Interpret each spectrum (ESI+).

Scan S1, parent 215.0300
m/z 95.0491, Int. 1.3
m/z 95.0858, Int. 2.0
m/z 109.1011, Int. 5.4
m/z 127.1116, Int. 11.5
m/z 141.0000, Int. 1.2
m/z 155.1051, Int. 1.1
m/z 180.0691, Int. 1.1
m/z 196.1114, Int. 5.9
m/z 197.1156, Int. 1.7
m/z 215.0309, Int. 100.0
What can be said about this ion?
Unassigned. RT 1.0 min.

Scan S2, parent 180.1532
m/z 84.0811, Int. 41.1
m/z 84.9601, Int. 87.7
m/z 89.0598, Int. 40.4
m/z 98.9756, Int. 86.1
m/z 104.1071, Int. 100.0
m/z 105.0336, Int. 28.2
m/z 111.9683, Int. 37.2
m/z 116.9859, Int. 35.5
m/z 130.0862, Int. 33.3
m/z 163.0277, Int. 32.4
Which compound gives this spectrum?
Unknown. RT 1.3 min.

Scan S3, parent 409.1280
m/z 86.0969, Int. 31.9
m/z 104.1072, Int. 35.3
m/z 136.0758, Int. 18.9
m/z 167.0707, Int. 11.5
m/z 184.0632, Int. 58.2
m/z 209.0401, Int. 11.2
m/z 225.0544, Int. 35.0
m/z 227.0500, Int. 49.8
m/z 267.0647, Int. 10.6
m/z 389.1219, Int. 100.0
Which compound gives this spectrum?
Mass differences fit HF to 389.1219. Small ions: 136.0758 C8H10NO+, 104.1072 C5H14NO+, 86.0969 C5H12N+. Possible markers: 136.0758 (tyrosine immonium), 104.1072 (choline), 86.0969 (leucine or isoleucine immonium). RT 1.7 min.

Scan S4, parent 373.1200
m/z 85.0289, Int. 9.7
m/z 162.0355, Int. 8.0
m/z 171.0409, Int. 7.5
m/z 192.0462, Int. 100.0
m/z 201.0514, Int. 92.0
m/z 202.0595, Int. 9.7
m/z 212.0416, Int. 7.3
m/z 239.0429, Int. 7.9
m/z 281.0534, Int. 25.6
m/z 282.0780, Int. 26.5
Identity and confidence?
Small ions: 85.0289 C4H5O2+. RT 1.7 min.

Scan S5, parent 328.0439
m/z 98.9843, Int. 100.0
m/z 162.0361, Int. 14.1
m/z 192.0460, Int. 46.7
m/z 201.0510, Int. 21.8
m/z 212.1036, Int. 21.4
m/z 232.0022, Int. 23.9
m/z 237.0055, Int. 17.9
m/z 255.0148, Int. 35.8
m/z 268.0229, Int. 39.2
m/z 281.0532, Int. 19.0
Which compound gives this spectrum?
Mass differences fit C2H4O2 to 268.0229. RT 1.8 min.

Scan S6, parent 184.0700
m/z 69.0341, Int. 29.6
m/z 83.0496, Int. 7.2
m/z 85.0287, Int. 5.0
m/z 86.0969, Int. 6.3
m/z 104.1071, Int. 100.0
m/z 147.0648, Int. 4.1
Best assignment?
No confident match or formula. RT 1.8 min.

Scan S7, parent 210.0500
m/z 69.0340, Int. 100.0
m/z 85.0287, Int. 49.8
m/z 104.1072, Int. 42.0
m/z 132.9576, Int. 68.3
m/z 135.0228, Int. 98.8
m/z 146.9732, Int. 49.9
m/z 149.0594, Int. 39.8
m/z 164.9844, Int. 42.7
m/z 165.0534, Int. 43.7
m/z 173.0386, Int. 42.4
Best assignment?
Small ions: 85.0287 C4H5O2+, 69.0340 C4H5O+. RT 1.9 min.

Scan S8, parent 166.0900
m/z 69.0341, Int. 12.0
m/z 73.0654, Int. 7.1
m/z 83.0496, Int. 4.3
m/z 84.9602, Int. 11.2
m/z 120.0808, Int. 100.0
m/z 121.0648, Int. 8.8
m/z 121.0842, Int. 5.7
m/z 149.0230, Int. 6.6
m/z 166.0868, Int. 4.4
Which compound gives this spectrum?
Small ions: 73.0654 C4H9O+. RT 2.0 min.

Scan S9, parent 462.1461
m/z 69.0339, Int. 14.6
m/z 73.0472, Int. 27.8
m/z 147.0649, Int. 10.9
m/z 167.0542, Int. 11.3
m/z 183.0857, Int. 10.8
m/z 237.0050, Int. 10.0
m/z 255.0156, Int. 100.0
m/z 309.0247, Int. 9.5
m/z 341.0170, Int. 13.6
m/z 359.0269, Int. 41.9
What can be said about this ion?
Likely siloxane background ion. Confidence 0.95. RT 2.0 min.

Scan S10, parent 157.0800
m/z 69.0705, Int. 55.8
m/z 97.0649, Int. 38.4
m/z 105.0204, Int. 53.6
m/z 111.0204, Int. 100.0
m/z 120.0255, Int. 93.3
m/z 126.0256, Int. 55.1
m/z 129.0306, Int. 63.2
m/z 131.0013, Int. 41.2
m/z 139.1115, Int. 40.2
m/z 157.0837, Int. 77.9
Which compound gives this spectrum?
Small ions: 69.0705 C5H9+. RT 2.0 min.

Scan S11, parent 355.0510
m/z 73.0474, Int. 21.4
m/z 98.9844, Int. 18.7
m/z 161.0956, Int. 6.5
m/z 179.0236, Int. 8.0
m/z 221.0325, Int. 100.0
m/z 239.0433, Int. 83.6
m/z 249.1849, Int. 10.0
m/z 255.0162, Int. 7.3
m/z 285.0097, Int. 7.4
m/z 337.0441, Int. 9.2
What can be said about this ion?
Not annotated. RT 2.1 min.

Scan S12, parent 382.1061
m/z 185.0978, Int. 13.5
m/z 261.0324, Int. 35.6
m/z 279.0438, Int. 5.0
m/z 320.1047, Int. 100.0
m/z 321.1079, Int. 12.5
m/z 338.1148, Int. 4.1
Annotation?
Formula candidates: C16H20N3O6S+ (score 0.55, explains 83%). The first would be C16H19N3O6S as [M+H]+. Assuming C16H20N3O6S+: main product ions: 338.1148 C15H20N3O4S+, 320.1047 C15H18N3O3S+, 279.0438 C12H11N2O4S+, 261.0324 C12H9N2O3S+. RT 2.2 min.

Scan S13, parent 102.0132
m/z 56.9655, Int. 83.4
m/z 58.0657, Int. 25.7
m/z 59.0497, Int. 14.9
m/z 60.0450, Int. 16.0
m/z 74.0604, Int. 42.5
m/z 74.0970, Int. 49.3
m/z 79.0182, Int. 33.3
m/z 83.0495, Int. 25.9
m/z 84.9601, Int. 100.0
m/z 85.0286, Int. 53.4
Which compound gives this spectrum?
Unknown. RT 2.4 min.

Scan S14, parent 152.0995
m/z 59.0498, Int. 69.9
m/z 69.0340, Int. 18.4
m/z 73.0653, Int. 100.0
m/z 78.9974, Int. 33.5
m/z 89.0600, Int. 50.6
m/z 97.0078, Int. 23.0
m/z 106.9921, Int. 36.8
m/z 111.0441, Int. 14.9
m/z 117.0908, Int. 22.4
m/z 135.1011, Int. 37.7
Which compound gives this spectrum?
Likely formula C6H14O4 ([M+H]+, ion C6H15O4+). Likely class: Organooxygen compounds. What was isolated is the M+1 isotope of that ion. Confidence 0.87. RT 2.9 min.

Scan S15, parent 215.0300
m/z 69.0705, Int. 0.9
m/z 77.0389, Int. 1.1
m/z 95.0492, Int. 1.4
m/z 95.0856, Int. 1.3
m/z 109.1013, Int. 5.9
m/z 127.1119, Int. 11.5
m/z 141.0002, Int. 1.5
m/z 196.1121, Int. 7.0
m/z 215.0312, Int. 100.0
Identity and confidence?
Small ions: 95.0492 C6H7O+, 77.0389 C6H5+. RT 3.2 min.

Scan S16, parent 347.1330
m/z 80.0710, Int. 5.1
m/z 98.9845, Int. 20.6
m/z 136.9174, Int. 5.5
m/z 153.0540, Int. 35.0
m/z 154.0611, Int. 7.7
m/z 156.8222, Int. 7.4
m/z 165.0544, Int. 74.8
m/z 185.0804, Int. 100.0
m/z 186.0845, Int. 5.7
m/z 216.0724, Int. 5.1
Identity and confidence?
Likely formula C15H22O9 ([M+H]+, ion C15H23O9+). Confidence 0.80. RT 5.6 min.
Fragment ions: 153.0540 = C8H9O3+ loss of C7H14O6; 165.0544 = C9H9O3+ loss of C6H14O6; 185.0804 = C9H13O4+ loss of C6H10O5

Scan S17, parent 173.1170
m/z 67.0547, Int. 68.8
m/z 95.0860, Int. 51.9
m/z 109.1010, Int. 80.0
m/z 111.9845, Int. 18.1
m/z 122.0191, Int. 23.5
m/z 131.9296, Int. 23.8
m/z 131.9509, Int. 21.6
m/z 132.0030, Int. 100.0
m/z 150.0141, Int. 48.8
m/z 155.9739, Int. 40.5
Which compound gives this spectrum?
Likely formula C9H16O3 ([M+H]+, ion C9H17O3+). RT 6.9 min.

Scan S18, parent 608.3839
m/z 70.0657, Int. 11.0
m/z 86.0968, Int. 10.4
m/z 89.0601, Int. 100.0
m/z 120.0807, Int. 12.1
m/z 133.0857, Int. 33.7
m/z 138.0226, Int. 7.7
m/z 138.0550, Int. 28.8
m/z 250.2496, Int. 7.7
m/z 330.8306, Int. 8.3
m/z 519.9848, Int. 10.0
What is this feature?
Best ion formula, uncertain: C26H58NO14+. Confidence 0.81. RT 7.5 min.
Fragment ions: 89.0601 = C4H9O2+; 133.0857 = C6H13O3+

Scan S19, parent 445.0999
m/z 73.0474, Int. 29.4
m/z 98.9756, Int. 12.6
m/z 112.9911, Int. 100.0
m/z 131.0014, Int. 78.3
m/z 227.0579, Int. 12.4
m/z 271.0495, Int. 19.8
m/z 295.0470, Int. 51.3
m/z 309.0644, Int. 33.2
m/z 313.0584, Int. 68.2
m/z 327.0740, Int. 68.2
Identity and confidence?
Formula candidates: C16H21N4O9S+ (score 0.15, explains 91%). Mass differences fit C5H8O4 to 313.0584. RT 7.8 min.

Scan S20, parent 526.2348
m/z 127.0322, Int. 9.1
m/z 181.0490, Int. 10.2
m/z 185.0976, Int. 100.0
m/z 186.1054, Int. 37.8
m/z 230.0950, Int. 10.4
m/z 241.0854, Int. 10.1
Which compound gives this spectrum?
Formula candidates: C28H36N3O5S+ (score 0.11, explains 100%). RT 7.9 min.

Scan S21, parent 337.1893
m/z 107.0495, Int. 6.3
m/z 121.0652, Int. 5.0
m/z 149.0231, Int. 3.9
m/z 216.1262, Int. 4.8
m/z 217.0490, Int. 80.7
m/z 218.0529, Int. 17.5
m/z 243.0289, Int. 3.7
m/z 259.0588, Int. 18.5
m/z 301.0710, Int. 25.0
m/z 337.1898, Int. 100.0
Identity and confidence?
Small ions: 121.0652 C8H9O+, 107.0495 C7H7O+. RT 7.9 min.

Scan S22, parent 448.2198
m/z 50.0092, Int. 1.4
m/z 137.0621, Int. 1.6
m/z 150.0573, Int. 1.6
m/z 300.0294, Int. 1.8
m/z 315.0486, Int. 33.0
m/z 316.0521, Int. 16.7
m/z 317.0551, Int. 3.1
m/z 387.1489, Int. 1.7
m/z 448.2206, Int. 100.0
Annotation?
The ion is C24H31N3NaO4+. This ion alone may not settle the call. RT 8.2 min.

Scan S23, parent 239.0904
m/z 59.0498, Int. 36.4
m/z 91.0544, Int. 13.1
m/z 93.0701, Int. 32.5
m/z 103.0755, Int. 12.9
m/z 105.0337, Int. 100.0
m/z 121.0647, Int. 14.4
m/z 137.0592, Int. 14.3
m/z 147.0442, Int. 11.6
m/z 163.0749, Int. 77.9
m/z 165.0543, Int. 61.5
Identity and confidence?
Formula candidates: C12H15O5+ (score 0.87, explains 94%). The first would be C12H14O5 as [M+H]+. Assuming C12H15O5+: fragments: 165.0543 C9H9O3+, 163.0749 C10H11O2+, 147.0442 C9H7O2+, 137.0592 C8H9O2+, 121.0647 C8H9O+, 105.0337 C7H5O+, 103.0755 C5H11O2+, 93.0701 C7H9+, 91.0544 C7H7+, 59.0498 C3H7O+. RT 8.3 min.

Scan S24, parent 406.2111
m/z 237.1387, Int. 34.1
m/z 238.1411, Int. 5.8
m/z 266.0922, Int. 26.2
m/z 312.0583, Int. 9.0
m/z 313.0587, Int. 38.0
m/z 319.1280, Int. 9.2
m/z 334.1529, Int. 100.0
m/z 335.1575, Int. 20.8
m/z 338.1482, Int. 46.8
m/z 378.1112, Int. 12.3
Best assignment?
Best ion formula, uncertain: C24H28N3O3+. This ion alone may not settle the call. Confidence 0.61. RT 8.4 min.
Fragment ions: 237.1387 = C16H17N2+ loss of C8H11NO3; 266.0922 = C15H12N3O2+ loss of C9H16O; 334.1529 = C20H20N3O2+ loss of C4H8O; 338.1482 = C19H20N3O3+ loss of C5H8

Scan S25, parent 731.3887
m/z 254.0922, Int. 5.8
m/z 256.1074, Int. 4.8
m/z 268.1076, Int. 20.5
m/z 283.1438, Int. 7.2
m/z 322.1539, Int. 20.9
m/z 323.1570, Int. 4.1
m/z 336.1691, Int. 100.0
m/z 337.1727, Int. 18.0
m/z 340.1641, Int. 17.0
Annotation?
Best ion formula, uncertain: C43H51N6O5+. Confidence 0.51. RT 8.6 min.
Fragment ions: 254.0922 = C14H12N3O2+; 256.1074 = C14H14N3O2+; 268.1076 = C15H14N3O2+; 283.1438 = C17H19N2O2+; 322.1539 = C19H20N3O2+

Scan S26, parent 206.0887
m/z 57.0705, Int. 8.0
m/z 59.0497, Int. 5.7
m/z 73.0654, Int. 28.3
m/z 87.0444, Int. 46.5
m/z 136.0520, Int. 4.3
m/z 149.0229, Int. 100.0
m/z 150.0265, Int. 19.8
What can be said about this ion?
Tentatively Monobutyl phthalate, CCCCOC(=O)c1ccccc1C(=O)O (C12H14O4, [M+H-H2O]+). What was isolated is the M+1 isotope of that ion. Confidence 0.62. RT 8.7 min.

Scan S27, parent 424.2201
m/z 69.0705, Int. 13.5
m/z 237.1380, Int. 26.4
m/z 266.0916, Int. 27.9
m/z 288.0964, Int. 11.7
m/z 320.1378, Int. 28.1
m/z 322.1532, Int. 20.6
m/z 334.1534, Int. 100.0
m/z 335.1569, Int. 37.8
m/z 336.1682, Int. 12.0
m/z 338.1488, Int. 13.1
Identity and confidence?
Best ion formula, uncertain: C24H30N3O4+. This ion alone may not settle the call. Confidence 0.69. RT 8.7 min.
Fragment ions: 69.0705 = C5H9+; 237.1380 = C16H17N2+ loss of C8H13NO4; 266.0916 = C15H12N3O2+ loss of C9H18O2; 288.0964 = C14H14N3O4+ loss of C10H16; 320.1378 = C19H18N3O2+ loss of C5H12O2; 322.1532 = C19H20N3O2+ loss of C5H10O2; 334.1534 = C20H20N3O2+ loss of C4H10O2; 338.1488 = C19H20N3O3+ loss of C5H10O

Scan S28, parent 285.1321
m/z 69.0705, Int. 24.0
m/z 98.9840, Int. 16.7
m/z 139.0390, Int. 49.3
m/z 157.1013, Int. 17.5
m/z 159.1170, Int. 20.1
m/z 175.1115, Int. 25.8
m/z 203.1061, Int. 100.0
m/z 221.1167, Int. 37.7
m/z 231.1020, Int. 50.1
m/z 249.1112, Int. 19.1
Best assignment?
Likely formula C14H20O6 ([M+H]+, ion C14H21O6+). Confidence 0.74. RT 8.7 min.
Fragment ions: 69.0705 = C5H9+; 139.0390 = C7H7O3+ loss of C7H14O3; 157.1013 = C12H13+ loss of C2H8O6; 159.1170 = C12H15+ loss of C2H6O6; 175.1115 = C12H15O+ loss of C2H6O5; 203.1061 = C13H15O2+ loss of CH6O4; 221.1167 = C13H17O3+ loss of CH2O2 + H2O; 231.1020 = C14H15O3+ loss of 3 H2O; 249.1112 = C14H17O4+ loss of 2 H2O

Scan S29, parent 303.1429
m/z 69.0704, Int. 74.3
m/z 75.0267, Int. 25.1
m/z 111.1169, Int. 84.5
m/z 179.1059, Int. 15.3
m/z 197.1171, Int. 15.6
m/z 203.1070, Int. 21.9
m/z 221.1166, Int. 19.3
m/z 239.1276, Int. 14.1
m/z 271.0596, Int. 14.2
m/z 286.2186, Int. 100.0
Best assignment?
Best ion formula, uncertain: C14H23O7+. This ion alone may not settle the call. Confidence 0.80. RT 8.8 min.
Fragment ions: 69.0704 = C5H9+; 111.1169 = C8H15+ loss of C6H8O7; 179.1059 = C11H15O2+ loss of C3H8O5; 197.1171 = C11H17O3+ loss of C3H6O4; 203.1070 = C13H15O2+ loss of CH8O5; 221.1166 = C13H17O3+ loss of CH6O4; 239.1276 = C13H19O4+ loss of CH2O2 + H2O

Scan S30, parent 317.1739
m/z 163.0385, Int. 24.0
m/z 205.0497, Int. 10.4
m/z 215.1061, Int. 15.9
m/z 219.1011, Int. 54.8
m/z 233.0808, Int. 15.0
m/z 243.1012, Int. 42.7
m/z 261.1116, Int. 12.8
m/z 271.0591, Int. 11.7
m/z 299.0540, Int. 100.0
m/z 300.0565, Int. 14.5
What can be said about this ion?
Likely formula C19H24O4 ([M+H]+, ion C19H25O4+). Confidence 0.83. RT 8.8 min.
Fragment ions: 163.0385 = C9H7O3+ loss of C10H18O; 205.0497 = C11H9O4+ loss of C8H16; 215.1061 = C14H15O2+ loss of C5H10O2; 219.1011 = C13H15O3+ loss of C6H10O; 233.0808 = C13H13O4+ loss of C6H12; 243.1012 = C15H15O3+ loss of C4H10O; 261.1116 = C15H17O4+ loss of C4H8

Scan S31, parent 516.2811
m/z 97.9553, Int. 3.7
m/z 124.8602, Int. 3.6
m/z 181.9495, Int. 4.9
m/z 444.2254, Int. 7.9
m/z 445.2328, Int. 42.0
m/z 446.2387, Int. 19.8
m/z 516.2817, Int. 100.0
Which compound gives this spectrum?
Likely formula C29H39N3O4 ([M+Na]+, ion C29H39N3NaO4+). This ion alone may not settle the call. Confidence 0.88. RT 8.8 min.

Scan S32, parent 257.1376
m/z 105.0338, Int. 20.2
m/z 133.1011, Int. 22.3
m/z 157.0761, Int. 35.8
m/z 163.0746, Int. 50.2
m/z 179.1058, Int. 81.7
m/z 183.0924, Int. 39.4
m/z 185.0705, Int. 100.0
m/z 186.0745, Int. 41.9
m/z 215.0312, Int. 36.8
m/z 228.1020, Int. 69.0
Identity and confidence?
Best ion formula, uncertain: C13H21O5+. This ion alone may not settle the call. RT 8.8 min.

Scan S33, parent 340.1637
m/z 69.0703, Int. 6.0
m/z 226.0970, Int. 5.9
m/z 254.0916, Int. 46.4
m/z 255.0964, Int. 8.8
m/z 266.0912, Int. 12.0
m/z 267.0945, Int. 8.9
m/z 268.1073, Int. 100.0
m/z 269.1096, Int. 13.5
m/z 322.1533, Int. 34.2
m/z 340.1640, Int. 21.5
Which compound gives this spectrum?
Best ion formula, uncertain: C19H22N3O3+. Confidence 0.83. RT 8.9 min.
Fragment ions: 69.0703 = C5H9+; 226.0970 = C13H12N3O+ loss of C6H10O2; 254.0916 = C14H12N3O2+ loss of C5H10O; 266.0912 = C15H12N3O2+ loss of C4H10O; 268.1073 = C15H14N3O2+ loss of C4H8O; 322.1533 = C19H20N3O2+ loss of H2O; 340.1640 = C19H22N3O3+ (precursor)

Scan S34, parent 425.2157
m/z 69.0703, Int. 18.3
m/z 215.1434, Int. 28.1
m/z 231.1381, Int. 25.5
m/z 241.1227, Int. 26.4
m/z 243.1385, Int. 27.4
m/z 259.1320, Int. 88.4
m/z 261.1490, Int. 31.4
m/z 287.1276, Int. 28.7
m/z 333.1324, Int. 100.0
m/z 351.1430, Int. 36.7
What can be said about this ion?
Small ions: 69.0703 C5H9+. RT 8.9 min.

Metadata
The study covers: Bacteria, Fungi
Instrument: Q Exactive Plus
Run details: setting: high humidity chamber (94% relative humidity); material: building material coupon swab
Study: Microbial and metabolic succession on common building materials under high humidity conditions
